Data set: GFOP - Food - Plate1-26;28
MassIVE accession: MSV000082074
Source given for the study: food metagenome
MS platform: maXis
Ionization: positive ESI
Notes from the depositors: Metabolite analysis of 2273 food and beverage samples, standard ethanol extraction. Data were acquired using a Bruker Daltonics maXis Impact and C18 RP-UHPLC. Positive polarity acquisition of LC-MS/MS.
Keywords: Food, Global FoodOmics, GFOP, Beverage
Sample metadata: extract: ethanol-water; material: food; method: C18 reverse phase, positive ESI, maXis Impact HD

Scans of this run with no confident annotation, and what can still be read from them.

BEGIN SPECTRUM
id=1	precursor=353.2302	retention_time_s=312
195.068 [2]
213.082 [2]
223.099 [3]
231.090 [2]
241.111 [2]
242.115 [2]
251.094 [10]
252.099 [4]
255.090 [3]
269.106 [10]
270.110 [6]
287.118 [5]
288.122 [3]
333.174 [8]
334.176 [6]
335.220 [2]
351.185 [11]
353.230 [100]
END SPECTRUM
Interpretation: Tentative composition C18H34NaO5+.

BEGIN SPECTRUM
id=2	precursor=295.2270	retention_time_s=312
81.070 [36] "C6H9+"
91.054 [30] "C7H7+"
93.071 [28] "C7H9+"
95.086 [34] "C7H11+"
105.070 [32] "C8H9+"
107.085 [39] "C8H11+"
109.100 [23] "C8H13+"
119.086 [35] "C9H11+"
121.101 [28] "C9H13+"
131.084 [23]
133.102 [36] "C10H13+"
135.117 [23] "C10H15+"
145.101 [23] "C11H13+"
147.116 [52] "C11H15+"
151.111 [100] "C10H15O+"
163.111 [43] "C11H15O+"
165.128 [51] "C11H17O+"
277.217 [44] "C18H29O2+ (H2O lost)"
END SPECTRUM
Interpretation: Tentatively the lipid FA 18:3;O (C18H30O3, [M+H]+). (p = 0.57)

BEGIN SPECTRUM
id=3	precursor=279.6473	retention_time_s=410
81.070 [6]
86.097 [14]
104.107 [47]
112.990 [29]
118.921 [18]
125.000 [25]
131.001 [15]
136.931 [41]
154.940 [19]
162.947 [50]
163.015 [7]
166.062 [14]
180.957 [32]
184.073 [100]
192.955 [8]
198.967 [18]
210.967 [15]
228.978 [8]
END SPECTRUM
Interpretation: Not annotated.

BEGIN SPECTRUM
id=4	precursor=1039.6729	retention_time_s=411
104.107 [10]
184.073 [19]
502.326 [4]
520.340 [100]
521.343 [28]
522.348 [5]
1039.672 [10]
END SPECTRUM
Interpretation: Tentative composition C52H101N2O14P2+. Much of the strong signal is not assigned to this ion.

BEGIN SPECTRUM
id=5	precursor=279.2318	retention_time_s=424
67.055 [20]
79.055 [14]
81.071 [76] "C6H9+"
93.070 [14] "C7H9+"
95.086 [100] "C7H11+"
105.070 [10] "C8H9+"
107.086 [18] "C8H11+"
109.101 [36] "C8H13+"
119.085 [9] "C9H11+"
121.101 [18] "C9H13+"
123.117 [13] "C9H15+"
131.085 [23]
133.100 [10] "C10H13+"
135.117 [24] "C10H15+"
137.132 [9] "C10H17+"
145.101 [11] "C11H13+"
149.132 [12] "C11H17+"
173.132 [12]
END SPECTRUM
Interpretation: Probably FA 18:3, C18H30O2, as [M+H]+. (p = 0.82)

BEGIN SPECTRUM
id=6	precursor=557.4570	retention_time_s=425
109.101 [4] "C8H13+"
119.085 [7] "C9H11+"
123.118 [4] "C9H15+"
145.101 [4] "C11H13+"
161.134 [7]
175.148 [7] "C13H19+"
187.147 [6]
231.209 [4]
279.230 [4]
303.232 [6] "C20H31O2+"
317.247 [6] "C21H33O2+"
401.340 [4] "C27H45O2+"
415.357 [5] "C28H47O2+"
521.434 [11] "C36H57O2+ (2 H2O lost)"
522.438 [4]
539.447 [11] "C36H59O3+ (H2O lost)"
540.452 [4]
557.457 [100] "precursor"
END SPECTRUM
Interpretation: Tentative composition C36H61O4+. (p = 0.81)

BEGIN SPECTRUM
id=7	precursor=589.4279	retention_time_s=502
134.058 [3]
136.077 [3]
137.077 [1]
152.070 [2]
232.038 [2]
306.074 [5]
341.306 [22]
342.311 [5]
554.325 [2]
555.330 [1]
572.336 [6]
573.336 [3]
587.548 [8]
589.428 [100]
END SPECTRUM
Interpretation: Tentative composition C30H62NaO9+. Another ion of the same compound would help confirm this.

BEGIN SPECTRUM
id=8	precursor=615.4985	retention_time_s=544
95.086 [5] "C7H11+"
97.100 [6] "C7H13+"
119.087 [5]
131.084 [5]
133.101 [6] "C10H13+"
135.118 [6]
147.114 [5]
149.131 [5]
163.148 [5] "C12H19+"
175.148 [5] "C13H19+"
261.221 [5] "C18H29O+"
301.252 [5] "C21H33O+"
337.278 [8]
523.450 [16] "C36H59O2+ (C3H8O3 lost)"
541.462 [10] "C36H61O3+ (C3H6O2 lost)"
597.487 [15] "C39H65O4+ (H2O lost)"
598.490 [6]
615.499 [100] "precursor"
END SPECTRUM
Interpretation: Likely formula C39H66O5 ([M+H]+, ion C39H67O5+). Class: Glycerolipids. A better scan would help confirm this. (p = 0.88)

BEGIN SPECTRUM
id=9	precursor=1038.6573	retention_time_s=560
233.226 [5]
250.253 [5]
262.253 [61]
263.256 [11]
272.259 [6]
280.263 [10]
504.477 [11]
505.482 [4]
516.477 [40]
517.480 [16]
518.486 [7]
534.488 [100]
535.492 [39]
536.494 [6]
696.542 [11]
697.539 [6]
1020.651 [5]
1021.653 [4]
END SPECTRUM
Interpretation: Likely formula C52H95NO19 ([M+H]+, ion C52H96NO19+). Much of the strong signal is not assigned to this ion.

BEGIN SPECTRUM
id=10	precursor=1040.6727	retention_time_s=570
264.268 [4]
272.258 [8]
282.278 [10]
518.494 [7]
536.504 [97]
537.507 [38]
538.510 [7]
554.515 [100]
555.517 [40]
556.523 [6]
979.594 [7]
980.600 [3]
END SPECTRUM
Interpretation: Tentative composition C52H98NO19+. Much of the strong signal is not assigned to this ion.

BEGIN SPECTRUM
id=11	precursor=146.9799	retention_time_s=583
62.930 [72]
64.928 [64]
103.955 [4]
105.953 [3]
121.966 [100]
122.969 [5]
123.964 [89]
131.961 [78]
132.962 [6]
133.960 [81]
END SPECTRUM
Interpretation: Reads as inorganic or metal-containing ion. (p = 0.80)

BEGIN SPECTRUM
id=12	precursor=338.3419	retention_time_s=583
83.086 [32] "C6H11+"
93.070 [28] "C7H9+"
95.087 [30]
97.102 [61] "C7H13+"
100.076 [36] "C5H10NO+"
107.086 [48] "C8H11+"
111.080 [37] "C7H11O+"
111.118 [31] "C8H15+"
114.091 [38] "C6H12NO+"
121.101 [62] "C9H13+"
125.096 [27] "C8H13O+"
128.106 [29] "C7H14NO+"
135.117 [53] "C10H15+"
149.131 [54]
163.149 [27] "C12H19+"
303.307 [36]
321.315 [33] "C22H41O+ (NH3 lost)"
338.342 [100] "precursor"
END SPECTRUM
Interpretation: Tentatively the lipid FA 22:1 amide (C22H43NO, [M+H]+). (p = 0.50)

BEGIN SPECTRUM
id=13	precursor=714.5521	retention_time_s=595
233.226 [4]
245.226 [4]
250.253 [10] "C17H32N+"
262.253 [100] "C18H32N+"
263.256 [21]
272.258 [6] "C16H34NO2+"
280.263 [13] "C18H34NO+"
304.263 [3]
504.478 [6] "C33H62NO2+"
516.478 [24] "C34H62NO2+"
517.481 [10]
518.491 [6]
534.488 [19] "C34H64NO3+"
535.492 [8]
696.540 [7] "C40H74NO8+ (H2O lost)"
697.546 [3]
END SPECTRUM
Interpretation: Tentatively the lipid HexCer 34:2;O3 (C40H75NO9, [M+H]+). (p = 0.53)

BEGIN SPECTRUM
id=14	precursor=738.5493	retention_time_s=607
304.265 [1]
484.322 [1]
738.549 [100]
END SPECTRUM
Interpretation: Composition C40H77NNaO9+; not identified further. Another ion of the same compound would help confirm this.

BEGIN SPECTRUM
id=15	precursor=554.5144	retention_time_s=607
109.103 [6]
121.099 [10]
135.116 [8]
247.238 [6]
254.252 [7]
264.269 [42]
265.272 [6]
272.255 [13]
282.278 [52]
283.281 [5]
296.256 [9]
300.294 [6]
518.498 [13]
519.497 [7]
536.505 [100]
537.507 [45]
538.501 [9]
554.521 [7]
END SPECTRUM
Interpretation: Neutral losses: H2O to 536.505. Low-mass fragments fit 135.116 C10H15+.

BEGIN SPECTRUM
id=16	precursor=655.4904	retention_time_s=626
319.225 [13] "C18H32NaO3+"
337.276 [7]
338.273 [4]
375.253 [8] "C23H35O4+"
479.373 [4] "C29H51O5+"
655.492 [100] "precursor"
END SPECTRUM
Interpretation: Tentative composition C39H68NaO6+.

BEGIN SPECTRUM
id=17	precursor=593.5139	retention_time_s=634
95.086 [9] "C7H11+"
109.101 [9] "C8H13+"
123.116 [5] "C9H15+"
137.132 [4]
239.236 [7] "C16H31O+"
245.226 [7] "C18H29+"
257.248 [5] "C16H33O2+"
263.237 [12] "C18H31O+"
264.239 [3]
313.274 [100] "C19H37O3+"
314.277 [21]
337.274 [74] "C21H37O3+"
338.277 [17]
575.505 [24] "C37H67O4+ (H2O lost)"
576.508 [12]
591.419 [3]
END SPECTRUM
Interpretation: Tentative composition C37H69O5+.

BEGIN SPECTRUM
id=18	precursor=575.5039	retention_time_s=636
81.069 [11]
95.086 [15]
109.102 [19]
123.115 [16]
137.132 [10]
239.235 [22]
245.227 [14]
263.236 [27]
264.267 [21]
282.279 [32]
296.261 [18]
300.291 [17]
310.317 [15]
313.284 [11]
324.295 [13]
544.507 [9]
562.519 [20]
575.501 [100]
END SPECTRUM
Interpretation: Tentative composition C37H67O4+.

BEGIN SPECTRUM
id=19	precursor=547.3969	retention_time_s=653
243.159 [19] "C13H23O4+"
244.164 [3]
265.140 [9]
265.253 [3] "C18H33O+"
297.214 [2]
319.192 [2]
409.327 [12]
410.334 [3]
431.312 [7]
437.362 [16] "C27H49O4+"
438.368 [5]
459.345 [8] "C27H48NaO4+ (C4H8O2 lost)"
545.401 [2]
547.398 [100] "precursor"
END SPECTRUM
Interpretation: Tentative composition C31H56NaO6+.

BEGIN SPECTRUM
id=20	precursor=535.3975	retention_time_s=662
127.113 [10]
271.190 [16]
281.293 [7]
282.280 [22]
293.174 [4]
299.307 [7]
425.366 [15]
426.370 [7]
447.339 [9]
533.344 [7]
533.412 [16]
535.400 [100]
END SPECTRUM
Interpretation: Composition C30H56NaO6+; not identified further. A better scan would help confirm this.

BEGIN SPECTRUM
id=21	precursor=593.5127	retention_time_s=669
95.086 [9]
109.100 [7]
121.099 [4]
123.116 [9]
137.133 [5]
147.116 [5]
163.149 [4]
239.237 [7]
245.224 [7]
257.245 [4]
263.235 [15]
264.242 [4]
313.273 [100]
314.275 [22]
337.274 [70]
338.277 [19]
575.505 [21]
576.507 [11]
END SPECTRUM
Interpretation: Tentative formulas, best first: C37H69O5+ (44% of fragment height). If C37H69O5+: main product ions: 575.505 C37H67O4+, 337.274 C21H37O3+, 313.273 C19H37O3+, 239.237 C16H31O+, 137.133 C10H17+, 123.116 C9H15+, 109.100 C8H13+, 95.086 C7H11+.

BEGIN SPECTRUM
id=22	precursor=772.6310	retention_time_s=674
247.241 [3]
264.269 [10] "C18H34N+"
282.280 [22] "C18H36NO+"
283.285 [5]
300.290 [4]
328.320 [10]
574.556 [7] "C38H72NO2+"
592.566 [100] "C38H74NO3+"
593.569 [42]
594.572 [10]
610.576 [37] "C38H76NO4+"
611.578 [18]
612.583 [4]
END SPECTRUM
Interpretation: Likely formula C44H85NO9 ([M+H]+, ion C44H86NO9+). Class: Sphingolipids. (p = 0.99)

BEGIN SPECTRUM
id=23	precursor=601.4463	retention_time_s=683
297.202 [4]
319.178 [4]
491.405 [4]
492.426 [4]
513.394 [4] "C33H53O4+ (C2H9NaO2 lost)"
535.434 [100]
536.440 [23]
537.438 [5]
601.442 [50] "precursor"
END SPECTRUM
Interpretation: Tentative composition C35H62NaO6+.

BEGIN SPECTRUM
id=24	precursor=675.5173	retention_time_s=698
293.209 [16] "C16H30NaO3+"
321.247 [6]
383.316 [9] "C23H43O4+"
419.278 [6] "C23H40NaO5+"
421.285 [4]
447.308 [4] "C25H44NaO5+"
587.470 [8]
588.472 [4]
589.480 [4] "C35H66NaO5+ (C4H6O2 lost)"
675.518 [100] "precursor"
END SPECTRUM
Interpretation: Tentative composition C39H72NaO7+.

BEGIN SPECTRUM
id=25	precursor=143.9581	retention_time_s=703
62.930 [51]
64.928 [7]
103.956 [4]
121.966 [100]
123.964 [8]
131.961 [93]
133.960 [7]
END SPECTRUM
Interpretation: Reads as inorganic or metal-containing ion. (p = 0.80)
